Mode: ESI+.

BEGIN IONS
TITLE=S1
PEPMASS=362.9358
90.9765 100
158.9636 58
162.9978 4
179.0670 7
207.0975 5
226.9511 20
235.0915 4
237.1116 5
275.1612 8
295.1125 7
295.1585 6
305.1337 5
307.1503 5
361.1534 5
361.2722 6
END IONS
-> Likely inorganic or metal-containing ion. RT = 732 s

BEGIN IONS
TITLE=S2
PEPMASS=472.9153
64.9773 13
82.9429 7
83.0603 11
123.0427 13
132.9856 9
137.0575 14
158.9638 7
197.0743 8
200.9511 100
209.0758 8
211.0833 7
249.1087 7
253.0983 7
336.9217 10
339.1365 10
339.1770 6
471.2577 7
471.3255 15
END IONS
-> Likely inorganic or metal-containing ion. This scan alone may not settle the call. RT = 733 s

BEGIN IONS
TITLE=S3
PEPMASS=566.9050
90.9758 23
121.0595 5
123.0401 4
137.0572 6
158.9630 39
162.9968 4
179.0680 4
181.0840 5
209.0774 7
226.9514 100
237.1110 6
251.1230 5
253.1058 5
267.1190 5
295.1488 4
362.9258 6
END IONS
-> Likely inorganic or metal-containing ion. RT = 741 s

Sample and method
Sample origin: Homo sapiens
Acquired on: maXis
Preparation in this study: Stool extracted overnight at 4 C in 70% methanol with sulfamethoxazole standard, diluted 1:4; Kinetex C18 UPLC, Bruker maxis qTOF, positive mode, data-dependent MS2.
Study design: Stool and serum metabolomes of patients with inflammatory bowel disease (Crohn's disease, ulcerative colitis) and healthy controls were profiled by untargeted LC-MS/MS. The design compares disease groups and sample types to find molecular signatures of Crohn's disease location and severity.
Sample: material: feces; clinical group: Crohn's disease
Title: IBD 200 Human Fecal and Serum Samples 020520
